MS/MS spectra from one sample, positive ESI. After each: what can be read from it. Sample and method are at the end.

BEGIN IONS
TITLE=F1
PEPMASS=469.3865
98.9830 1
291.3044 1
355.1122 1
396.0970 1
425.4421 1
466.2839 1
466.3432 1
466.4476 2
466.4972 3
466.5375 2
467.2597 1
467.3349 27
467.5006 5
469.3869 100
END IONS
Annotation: Tentative composition C26H54NaO5+. Another ion of the same compound would help confirm this. Elutes at 518 s.

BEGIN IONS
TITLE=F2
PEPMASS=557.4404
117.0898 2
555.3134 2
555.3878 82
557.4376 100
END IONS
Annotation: Tentative composition C30H62NaO7+. Another ion of the same compound would help confirm this. Elutes at 515 s.

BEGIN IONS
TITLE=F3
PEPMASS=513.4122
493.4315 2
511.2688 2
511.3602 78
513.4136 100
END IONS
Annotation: Tentative composition C28H58NaO6+. Another ion of the same compound would help confirm this. Elutes at 516 s.

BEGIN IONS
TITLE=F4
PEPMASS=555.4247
97.0680 1
175.1272 1
203.1330 1
227.1997 19 C14H27O2+
228.2038 3
255.2350 1
283.2985 1 C19H39O+
336.2506 1
340.3272 1
340.7347 1
549.4133 1
553.3207 1
553.3990 1
555.4237 100 C30H60NaO7+ (precursor)
END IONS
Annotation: Tentative composition C30H60NaO7+. This scan alone may not settle the call. Confidence 0.60. Elutes at 526 s.
Chance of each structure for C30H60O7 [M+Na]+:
  CCCCCCCCCCCC(=O)OCCOCCOCCOCCOCCOCCCCCCCC: 36%
  something else: 64%

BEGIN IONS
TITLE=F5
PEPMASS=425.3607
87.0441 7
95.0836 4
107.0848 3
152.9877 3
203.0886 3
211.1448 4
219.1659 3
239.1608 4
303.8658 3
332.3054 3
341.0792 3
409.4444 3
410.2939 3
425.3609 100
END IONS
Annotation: Tentative composition C26H49O4+. This scan alone may not settle the call. Elutes at 519 s.

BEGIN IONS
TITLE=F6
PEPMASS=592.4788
117.0909 11 C6H13O2+
175.1332 7 C9H19O3+
199.1690 93 C12H23O2+
200.1743 17
227.2009 100 C14H27O2+
228.2047 11
291.2209 4
310.3097 7 C20H40NO+
311.2963 10
339.3248 19 C22H43O2+
340.3291 5
577.4573 7
589.3804 4
592.4787 46 C32H66NO8+ (precursor)
END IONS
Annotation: Tentative composition C32H66NO8+. Another ion of the same compound would help confirm this. Confidence 0.79. Elutes at 528 s.

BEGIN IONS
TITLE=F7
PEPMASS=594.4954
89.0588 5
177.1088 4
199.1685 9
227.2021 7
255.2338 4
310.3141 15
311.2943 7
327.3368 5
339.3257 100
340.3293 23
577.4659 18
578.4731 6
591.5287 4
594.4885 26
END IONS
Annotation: C32H68NO8+; most likely C32H64O8 as [M+NH4]+. No structure assigned. Much of the strong signal is not assigned to this ion. Elutes at 526 s.

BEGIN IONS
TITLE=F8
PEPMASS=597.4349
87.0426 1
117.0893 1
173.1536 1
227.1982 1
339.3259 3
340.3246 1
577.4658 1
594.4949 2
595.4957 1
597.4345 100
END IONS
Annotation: Tentative composition C32H62NaO8+. Another ion of the same compound would help confirm this. Elutes at 527 s.

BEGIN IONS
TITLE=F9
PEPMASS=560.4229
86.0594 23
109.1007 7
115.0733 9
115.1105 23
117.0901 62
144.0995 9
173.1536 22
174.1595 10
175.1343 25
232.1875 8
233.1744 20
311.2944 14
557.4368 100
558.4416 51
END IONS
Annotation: Small ions: 109.1007 C8H13+, 86.0594 C4H8NO+. No formula scored well. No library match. Elutes at 518 s.

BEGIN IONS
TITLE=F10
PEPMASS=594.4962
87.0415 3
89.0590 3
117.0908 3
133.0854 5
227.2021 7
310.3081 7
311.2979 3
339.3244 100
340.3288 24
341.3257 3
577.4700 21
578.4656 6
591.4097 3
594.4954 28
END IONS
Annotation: C32H68NO8+; most likely C32H64O8 as [M+NH4]+. No structure assigned. Much of the strong signal is not assigned to this ion. Elutes at 524 s.

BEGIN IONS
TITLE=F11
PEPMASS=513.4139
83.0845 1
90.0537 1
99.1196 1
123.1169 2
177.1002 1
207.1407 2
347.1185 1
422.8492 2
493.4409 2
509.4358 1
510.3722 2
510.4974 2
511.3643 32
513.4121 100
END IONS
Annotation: Tentative composition C28H58NaO6+. Another ion of the same compound would help confirm this. Elutes at 518 s.

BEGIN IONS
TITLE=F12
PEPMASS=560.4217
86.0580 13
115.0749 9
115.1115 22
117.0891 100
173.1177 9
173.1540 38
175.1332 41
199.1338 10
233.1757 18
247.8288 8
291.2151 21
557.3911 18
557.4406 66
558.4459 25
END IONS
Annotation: Small ions: 173.1540 C10H21O2+, 173.1177 C9H17O3+. No formula scored well. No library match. Elutes at 519 s.

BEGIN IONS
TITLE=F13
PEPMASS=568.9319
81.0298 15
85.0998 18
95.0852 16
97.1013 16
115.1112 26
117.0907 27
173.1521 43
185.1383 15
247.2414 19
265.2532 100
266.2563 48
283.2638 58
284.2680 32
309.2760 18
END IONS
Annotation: Small ions: 97.1013 C7H13+, 95.0852 C7H11+. No formula scored well. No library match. Elutes at 521 s.

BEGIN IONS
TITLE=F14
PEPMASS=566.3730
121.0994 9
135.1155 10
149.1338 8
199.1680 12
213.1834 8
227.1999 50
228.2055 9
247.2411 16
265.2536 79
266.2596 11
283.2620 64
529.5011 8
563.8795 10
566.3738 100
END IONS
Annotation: No formula scored well. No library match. Elutes at 526 s.

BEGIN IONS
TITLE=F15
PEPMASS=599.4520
145.0851 3 C7H13O3+
169.1512 2
183.1731 2 C12H23O+
199.1734 4
227.2002 30 C14H27O2+
228.2059 6
255.2309 5 C16H31O2+
279.2327 2 C18H31O2+
341.3370 2
579.4738 2
596.5023 2
597.4161 2
597.4578 2
599.4504 100 C32H64NaO8+ (precursor)
END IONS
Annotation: Tentative composition C32H64NaO8+. Another ion of the same compound would help confirm this. Confidence 0.54. Elutes at 523 s.

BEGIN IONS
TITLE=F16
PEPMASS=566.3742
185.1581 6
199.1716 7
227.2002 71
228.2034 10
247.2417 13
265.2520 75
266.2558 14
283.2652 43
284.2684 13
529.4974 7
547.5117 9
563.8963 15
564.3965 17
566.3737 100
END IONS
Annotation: No formula scored well. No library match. Elutes at 527 s.

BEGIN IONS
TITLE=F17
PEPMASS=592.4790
115.1112 5 C7H15O+
117.0902 12 C6H13O2+
171.1380 19 C10H19O2+
173.1543 4
175.1365 6
199.1696 76 C12H23O2+
200.1739 13
227.2003 100 C14H27O2+
228.2007 14
255.2319 19 C16H31O2+
310.3103 3
311.2923 5 C20H39O2+
339.3221 8
592.4777 56 C32H66NO8+ (precursor)
END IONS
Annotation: Tentative composition C32H66NO8+. Another ion of the same compound would help confirm this. Confidence 0.87. Elutes at 528 s.

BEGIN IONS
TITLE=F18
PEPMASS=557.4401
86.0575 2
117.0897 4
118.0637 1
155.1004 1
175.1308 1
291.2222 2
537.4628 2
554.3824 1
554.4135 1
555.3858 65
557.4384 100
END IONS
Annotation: Tentative composition C30H62NaO7+. Another ion of the same compound would help confirm this. Elutes at 516 s.

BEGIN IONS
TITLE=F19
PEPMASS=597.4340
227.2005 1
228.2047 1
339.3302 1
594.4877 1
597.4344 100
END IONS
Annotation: Tentative composition C32H62NaO8+. Another ion of the same compound would help confirm this. Elutes at 528 s.

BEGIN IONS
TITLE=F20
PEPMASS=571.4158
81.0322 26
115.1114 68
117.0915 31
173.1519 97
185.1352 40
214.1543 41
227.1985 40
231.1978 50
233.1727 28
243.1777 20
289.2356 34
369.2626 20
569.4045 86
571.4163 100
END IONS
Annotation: Small ions: 117.0915 C6H13O2+. No formula scored well. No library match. Elutes at 520 s.

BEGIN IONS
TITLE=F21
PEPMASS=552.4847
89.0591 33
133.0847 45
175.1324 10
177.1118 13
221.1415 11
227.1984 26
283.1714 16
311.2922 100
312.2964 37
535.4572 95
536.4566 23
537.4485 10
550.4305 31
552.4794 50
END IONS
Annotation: C30H66NO7+; most likely C30H62O7 as [M+NH4]+. No structure assigned. Elutes at 516 s.

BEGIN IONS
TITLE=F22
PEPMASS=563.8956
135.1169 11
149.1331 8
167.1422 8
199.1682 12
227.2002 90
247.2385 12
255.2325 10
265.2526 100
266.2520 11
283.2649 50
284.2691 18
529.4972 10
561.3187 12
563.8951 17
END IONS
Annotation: Small ions: 149.1331 C11H17+, 135.1169 C10H15+. No formula scored well. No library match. Elutes at 527 s.

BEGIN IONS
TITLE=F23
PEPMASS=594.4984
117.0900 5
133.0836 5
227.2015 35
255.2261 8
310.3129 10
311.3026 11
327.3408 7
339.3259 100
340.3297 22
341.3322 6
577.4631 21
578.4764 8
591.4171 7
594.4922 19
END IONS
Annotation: C32H68NO8+; most likely C32H64O8 as [M+NH4]+. No structure assigned. Elutes at 523 s.

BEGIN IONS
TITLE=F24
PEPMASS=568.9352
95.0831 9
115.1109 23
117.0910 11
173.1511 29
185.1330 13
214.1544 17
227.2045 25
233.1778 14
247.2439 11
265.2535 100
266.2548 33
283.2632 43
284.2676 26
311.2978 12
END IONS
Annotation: Small ions: 117.0910 C6H13O2+. No formula scored well. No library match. Elutes at 521 s.

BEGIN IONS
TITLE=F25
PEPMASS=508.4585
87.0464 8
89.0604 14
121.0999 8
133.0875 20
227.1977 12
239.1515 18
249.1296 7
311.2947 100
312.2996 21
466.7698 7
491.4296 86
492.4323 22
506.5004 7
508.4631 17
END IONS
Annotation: Tentative composition C28H62NO6+. Another ion of the same compound would help confirm this. Elutes at 517 s.

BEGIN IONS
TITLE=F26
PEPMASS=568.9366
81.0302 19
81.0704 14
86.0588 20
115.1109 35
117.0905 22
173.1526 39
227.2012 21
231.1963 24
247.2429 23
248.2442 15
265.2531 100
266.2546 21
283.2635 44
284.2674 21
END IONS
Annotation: Small ions: 86.0588 C4H8NO+, 81.0704 C6H9+. No formula scored well. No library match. Elutes at 520 s.

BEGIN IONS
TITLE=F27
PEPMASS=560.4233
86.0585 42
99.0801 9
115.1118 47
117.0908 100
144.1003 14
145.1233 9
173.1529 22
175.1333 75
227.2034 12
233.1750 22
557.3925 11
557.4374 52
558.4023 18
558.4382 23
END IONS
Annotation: Small ions: 115.1118 C7H15O+. No formula scored well. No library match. Elutes at 520 s.

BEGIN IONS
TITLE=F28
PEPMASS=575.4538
117.0559 9
117.0908 6 C6H13O2+
171.1400 4
175.1330 5 C9H19O3+
199.1685 85 C12H23O2+
200.1774 6
227.2009 100 C14H27O2+
228.2030 20
233.1733 3
252.2629 3
283.2631 2
311.2928 6 C20H39O2+
339.3221 14
365.3391 3
END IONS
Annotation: Tentatively CCCCCCCCCCCC(=O)OCCOCCOCCOCCOCCOC(=O)CCCCCCCCC or a related isomer (C32H62O8, [M+H]+). Class: Glycerolipids. Confidence 0.69. Elutes at 528 s.
Chance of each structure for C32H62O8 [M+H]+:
  CCCCCCCCCCCC(=O)OCCOCCOCCOCCOCCOC(=O)CCCCCCCCC: 69%
  something else: 31%

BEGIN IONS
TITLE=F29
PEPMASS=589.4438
115.1105 9 C7H15O+
117.0908 11 C6H13O2+
171.1371 21 C10H19O2+
173.1539 5 C10H21O2+
174.1541 3
175.1328 8 C9H19O3+
199.1687 100 C12H23O2+
200.1733 4
227.2000 76 C14H27O2+
228.2057 9
233.1757 5 C12H25O4+
255.2337 23
311.2980 3
587.4122 5
END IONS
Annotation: Tentative composition C36H61O6+. This scan alone may not settle the call. Confidence 0.77. Elutes at 529 s.

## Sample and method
Source: Homo sapiens
Instrument: maXis
Study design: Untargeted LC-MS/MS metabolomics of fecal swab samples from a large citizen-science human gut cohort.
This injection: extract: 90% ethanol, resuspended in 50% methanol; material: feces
Study: AmericanGut3K dataset
Repository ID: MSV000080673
